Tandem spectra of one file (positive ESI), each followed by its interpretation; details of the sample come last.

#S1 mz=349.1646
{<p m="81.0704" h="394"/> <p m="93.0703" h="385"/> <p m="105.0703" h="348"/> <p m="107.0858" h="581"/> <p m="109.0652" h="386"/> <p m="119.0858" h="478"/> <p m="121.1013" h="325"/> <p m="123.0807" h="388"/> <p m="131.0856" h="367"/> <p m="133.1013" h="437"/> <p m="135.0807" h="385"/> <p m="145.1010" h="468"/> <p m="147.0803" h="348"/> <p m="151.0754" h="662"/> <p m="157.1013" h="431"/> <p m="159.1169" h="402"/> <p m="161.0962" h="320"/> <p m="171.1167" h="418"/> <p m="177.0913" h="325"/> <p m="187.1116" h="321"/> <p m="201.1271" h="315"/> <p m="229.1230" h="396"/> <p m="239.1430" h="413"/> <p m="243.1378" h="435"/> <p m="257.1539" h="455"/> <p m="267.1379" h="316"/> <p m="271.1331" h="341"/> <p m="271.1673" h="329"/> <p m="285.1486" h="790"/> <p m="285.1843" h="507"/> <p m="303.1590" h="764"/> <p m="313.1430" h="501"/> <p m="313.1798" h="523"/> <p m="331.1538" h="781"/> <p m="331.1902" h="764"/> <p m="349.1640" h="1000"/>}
Assigned ions: 303.1590 C18H23O4+, 285.1486 C18H21O3+, 151.0754 C9H11O2+, 107.0858 C8H11+. Ion C19H25O6+, likely [M+H]+ of C19H24O6; structure open. Retention time: 7.2 min.

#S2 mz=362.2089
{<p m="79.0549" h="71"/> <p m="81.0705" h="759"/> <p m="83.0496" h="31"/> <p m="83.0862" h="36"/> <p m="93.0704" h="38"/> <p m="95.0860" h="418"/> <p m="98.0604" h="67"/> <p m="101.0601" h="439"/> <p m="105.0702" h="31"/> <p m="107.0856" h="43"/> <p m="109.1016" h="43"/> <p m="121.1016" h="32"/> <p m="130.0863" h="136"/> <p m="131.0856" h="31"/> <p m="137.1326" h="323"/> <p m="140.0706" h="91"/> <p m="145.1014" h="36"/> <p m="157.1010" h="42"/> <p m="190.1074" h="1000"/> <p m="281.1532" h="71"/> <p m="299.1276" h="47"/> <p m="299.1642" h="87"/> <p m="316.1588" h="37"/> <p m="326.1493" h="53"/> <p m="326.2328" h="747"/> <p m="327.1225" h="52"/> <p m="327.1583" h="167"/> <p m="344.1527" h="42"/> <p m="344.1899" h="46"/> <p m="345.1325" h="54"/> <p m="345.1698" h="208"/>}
Losses from the precursor: HCl to 326.2328. Small ions: 137.1326 C10H17+, 130.0863 C6H12NO2+, 101.0601 C5H9O2+, 95.0860 C7H11+, 81.0705 C6H9+. Retention time: 7.2 min.

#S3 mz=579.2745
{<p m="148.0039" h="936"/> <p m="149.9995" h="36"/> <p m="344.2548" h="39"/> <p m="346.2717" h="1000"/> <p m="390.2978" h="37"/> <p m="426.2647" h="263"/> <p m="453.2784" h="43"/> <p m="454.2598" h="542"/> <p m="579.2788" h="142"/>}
Ion C24H48N2NaO8S2+, likely [M+Na]+ of C24H48N2O8S2; structure open. Another ion of the same compound would help confirm this. Retention time: 7.2 min.

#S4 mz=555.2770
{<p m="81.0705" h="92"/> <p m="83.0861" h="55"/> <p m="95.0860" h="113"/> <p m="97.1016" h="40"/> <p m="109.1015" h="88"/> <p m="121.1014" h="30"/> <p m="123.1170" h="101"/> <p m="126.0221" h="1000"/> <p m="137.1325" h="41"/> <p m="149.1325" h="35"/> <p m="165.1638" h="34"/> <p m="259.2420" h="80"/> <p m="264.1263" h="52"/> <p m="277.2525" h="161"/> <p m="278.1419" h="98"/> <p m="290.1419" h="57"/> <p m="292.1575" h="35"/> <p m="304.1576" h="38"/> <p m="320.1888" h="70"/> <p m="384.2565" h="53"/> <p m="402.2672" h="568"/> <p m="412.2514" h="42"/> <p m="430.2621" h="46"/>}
Ion C24H47N2O8S2+, likely [M+H]+ of C24H46N2O8S2; structure open. Retention time: 7.3 min.

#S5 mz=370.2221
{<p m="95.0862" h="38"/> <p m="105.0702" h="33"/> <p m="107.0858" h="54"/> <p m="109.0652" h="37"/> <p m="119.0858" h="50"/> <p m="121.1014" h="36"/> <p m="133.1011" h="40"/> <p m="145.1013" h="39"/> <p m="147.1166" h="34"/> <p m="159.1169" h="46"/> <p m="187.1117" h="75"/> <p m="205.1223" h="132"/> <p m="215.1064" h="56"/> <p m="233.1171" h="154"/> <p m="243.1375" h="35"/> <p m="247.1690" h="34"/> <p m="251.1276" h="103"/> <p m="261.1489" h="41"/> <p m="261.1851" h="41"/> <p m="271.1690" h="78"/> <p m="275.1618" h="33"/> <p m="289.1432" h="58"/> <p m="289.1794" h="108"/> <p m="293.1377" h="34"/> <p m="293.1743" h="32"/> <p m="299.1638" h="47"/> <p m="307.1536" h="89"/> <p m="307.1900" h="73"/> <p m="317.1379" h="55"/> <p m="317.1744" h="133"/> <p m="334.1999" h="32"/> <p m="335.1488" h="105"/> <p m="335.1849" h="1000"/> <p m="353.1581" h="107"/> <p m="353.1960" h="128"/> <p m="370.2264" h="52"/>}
Main product ions: 353.1960 C19H29O6+, 271.1690 C18H23O2+, 251.1276 C14H19O4+, 205.1223 C13H17O2+. Ion C19H32NO6+, likely [M+NH4]+ of C19H28O6; structure open. Retention time: 7.3 min.

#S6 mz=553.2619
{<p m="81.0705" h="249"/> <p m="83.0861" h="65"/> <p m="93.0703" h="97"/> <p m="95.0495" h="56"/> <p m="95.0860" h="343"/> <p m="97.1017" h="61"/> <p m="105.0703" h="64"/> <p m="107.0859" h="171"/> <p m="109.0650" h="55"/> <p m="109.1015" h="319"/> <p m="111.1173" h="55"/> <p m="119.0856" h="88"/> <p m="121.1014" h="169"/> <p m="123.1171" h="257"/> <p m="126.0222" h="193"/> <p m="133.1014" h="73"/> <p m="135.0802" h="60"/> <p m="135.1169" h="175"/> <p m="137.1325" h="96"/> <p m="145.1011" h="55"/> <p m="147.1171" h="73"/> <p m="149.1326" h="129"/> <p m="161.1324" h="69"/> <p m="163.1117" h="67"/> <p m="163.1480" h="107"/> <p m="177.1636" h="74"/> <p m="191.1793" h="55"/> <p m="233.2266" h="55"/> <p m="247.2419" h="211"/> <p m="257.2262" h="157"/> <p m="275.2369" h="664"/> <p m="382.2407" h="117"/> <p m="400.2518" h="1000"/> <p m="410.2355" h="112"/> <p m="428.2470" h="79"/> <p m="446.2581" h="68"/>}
Small ions: 135.1169 C10H15+, 123.1171 C9H15+, 109.1015 C8H13+, 95.0860 C7H11+, 81.0705 C6H9+. Retention time: 7.3 min.

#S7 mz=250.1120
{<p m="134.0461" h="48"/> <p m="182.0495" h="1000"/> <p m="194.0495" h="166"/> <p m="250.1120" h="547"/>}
Fragment formulas: 194.0495 C7H8N5S+, 182.0495 C6H8N5S+. [M+H]+ of C11H15N5S; best candidate, uncertain: N-(3-methylbut-2-enyl)-2-methylsulfanyl-7H-purin-6-amine, CSc1nc(NCC=C(C)C)c2[nH]cnc2n1. Retention time: 7.2 min.
Possible structures for C11H15N5S [M+H]+ (probability): N-(3-methylbut-2-enyl)-2-methylsulfanyl-7H-purin-6-amine, CSc1nc(NCC=C(C)C)c2[nH]cnc2n1 61% | none of these 39%

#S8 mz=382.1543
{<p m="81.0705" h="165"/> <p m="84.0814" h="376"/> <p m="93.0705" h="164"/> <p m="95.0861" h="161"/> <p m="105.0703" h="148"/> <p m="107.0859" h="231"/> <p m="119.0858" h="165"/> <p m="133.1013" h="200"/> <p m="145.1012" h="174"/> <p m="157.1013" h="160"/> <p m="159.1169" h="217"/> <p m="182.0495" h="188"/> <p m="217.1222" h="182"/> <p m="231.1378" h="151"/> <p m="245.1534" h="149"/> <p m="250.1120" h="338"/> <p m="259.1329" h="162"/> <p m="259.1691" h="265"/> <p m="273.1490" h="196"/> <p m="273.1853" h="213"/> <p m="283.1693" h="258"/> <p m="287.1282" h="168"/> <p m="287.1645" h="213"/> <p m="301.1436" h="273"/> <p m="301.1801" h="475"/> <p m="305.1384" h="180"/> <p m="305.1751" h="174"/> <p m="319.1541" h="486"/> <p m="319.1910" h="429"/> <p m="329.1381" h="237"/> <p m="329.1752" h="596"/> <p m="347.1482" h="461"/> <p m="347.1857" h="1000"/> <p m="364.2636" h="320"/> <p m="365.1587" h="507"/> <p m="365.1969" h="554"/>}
Tentative composition C16H24N5O4S+. Retention time: 7.3 min.

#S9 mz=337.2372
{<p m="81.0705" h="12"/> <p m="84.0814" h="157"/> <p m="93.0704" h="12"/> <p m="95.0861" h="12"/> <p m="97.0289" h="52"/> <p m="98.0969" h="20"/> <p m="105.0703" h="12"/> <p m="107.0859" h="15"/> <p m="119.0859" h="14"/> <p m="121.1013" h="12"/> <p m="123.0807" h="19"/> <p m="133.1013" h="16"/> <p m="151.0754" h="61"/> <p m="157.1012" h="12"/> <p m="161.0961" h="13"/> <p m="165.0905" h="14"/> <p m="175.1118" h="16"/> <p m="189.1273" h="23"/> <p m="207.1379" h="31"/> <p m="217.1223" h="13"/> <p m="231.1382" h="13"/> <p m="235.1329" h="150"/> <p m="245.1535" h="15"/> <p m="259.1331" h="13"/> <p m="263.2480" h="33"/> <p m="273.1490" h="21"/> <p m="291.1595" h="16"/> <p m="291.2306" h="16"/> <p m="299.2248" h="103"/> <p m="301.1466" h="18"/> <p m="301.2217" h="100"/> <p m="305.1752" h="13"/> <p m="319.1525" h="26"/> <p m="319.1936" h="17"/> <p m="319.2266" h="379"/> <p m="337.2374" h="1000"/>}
Losses from the precursor: H2O to 319.2266. Small ions: 123.0807 C8H11O+, 98.0969 C6H12N+, 97.0289 C5H5O2+, 84.0814 C5H10N+. Retention time: 7.4 min.

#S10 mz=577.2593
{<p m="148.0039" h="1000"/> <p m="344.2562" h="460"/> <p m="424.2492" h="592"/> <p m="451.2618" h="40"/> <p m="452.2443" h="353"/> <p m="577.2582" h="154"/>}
Tentative composition C24H46N2NaO8S2+. Retention time: 7.2 min.

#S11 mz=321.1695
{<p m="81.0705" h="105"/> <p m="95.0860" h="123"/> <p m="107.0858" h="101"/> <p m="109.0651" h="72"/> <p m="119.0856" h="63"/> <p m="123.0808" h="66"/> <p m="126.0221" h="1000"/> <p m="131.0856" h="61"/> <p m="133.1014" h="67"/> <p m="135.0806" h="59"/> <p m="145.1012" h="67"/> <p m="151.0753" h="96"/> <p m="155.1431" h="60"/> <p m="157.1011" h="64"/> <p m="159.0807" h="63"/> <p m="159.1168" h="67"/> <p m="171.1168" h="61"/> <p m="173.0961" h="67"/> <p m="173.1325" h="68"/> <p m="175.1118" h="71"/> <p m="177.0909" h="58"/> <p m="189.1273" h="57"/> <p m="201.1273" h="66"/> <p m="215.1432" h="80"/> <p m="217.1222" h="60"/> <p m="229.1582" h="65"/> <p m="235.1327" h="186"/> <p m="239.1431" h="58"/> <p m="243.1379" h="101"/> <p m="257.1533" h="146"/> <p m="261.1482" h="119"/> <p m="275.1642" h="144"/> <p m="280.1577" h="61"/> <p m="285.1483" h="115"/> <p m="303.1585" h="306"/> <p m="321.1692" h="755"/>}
Ion C18H25O5+, likely [M+H]+ of C18H24O5; structure open. Retention time: 7.2 min.

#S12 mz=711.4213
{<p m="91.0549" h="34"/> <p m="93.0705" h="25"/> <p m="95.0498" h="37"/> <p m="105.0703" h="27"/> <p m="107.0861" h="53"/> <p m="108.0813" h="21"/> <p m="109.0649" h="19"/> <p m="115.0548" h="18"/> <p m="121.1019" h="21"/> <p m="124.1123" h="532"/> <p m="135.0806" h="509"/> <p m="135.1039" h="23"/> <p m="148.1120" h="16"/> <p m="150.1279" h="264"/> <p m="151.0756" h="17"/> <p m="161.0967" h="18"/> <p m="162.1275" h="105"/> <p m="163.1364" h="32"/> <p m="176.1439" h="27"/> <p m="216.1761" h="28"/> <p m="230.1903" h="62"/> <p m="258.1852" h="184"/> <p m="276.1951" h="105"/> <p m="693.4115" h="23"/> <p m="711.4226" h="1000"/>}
Small ions: 150.1279 C10H16N+, 135.0806 C9H11O+, 124.1123 C8H14N+, 107.0861 C8H11+, 95.0498 C6H7O+. Retention time: 7.4 min.

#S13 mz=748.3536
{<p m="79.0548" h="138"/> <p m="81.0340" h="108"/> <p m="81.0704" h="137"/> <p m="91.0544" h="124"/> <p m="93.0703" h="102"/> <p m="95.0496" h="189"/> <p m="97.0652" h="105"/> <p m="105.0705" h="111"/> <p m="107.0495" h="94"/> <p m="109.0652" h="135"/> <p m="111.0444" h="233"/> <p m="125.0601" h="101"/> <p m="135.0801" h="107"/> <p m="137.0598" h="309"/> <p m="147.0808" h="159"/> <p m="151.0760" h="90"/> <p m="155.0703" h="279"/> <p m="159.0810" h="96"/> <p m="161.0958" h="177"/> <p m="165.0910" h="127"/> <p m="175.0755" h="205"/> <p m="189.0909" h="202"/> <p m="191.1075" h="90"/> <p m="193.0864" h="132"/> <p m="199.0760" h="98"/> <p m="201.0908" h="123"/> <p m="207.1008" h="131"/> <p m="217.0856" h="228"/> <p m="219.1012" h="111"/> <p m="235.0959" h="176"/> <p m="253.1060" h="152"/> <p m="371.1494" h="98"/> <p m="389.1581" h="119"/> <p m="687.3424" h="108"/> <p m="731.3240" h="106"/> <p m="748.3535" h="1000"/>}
Main product ions: 155.0703 C8H11O3+, 137.0598 C8H9O2+, 111.0444 C6H7O2+. Ion C38H54NO14+, likely [M+NH4]+ of C38H50O14; structure open. Retention time: 7.2 min.

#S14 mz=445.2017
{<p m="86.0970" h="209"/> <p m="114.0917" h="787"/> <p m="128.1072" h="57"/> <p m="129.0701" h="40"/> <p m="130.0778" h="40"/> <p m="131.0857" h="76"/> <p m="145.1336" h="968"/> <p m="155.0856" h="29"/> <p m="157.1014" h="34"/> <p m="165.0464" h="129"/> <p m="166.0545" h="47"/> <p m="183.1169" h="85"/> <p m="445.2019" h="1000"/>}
Small ions: 145.1336 C7H17N2O+, 131.0857 C10H11+, 128.1072 C7H14NO+, 114.0917 C6H12NO+, 86.0970 C5H12N+. Retention time: 7.3 min.

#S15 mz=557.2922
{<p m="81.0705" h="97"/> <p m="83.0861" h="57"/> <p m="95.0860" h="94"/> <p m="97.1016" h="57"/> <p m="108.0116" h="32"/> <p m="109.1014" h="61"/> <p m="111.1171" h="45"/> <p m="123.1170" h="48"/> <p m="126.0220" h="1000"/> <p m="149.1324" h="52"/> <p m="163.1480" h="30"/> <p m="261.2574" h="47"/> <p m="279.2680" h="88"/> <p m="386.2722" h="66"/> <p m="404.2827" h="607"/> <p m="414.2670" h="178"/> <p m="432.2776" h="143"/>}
Ion C24H49N2O8S2+, likely [M+H]+ of C24H48N2O8S2; structure open. Retention time: 7.2 min.
Possible structures for C24H48N2O8S2 [M+H]+ (probability): O=C(CCCCCCCCCCCCCCCCCCC(=O)NCCS(=O)(=O)O)NCCS(=O)(=O)O (in silico) 10% | none of these 90%

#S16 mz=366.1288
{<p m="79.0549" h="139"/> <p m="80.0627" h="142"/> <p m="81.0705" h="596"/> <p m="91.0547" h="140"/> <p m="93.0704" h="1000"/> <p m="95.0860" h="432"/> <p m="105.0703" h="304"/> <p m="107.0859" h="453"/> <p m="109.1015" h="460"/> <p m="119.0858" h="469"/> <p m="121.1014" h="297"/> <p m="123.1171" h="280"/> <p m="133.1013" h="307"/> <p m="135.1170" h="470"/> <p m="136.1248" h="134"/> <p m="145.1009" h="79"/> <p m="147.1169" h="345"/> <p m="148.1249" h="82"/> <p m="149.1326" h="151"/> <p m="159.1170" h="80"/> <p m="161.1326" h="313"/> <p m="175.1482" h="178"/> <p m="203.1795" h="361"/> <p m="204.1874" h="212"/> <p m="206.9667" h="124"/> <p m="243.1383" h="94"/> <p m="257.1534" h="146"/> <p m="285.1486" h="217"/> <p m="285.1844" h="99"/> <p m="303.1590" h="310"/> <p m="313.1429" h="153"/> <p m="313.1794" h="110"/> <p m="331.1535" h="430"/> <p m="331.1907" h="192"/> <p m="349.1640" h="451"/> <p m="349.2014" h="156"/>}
Candidate ion formulas, none certain: C19H25ClNO2S+, score 0.33. Small ions: 135.1170 C10H15+, 119.0858 C9H11+, 109.1015 C8H13+, 93.0704 C7H9+, 81.0705 C6H9+. Retention time: 7.2 min.

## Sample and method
Source given for the study: environmental samples
Mass spectrometer: Q Exactive
Preparation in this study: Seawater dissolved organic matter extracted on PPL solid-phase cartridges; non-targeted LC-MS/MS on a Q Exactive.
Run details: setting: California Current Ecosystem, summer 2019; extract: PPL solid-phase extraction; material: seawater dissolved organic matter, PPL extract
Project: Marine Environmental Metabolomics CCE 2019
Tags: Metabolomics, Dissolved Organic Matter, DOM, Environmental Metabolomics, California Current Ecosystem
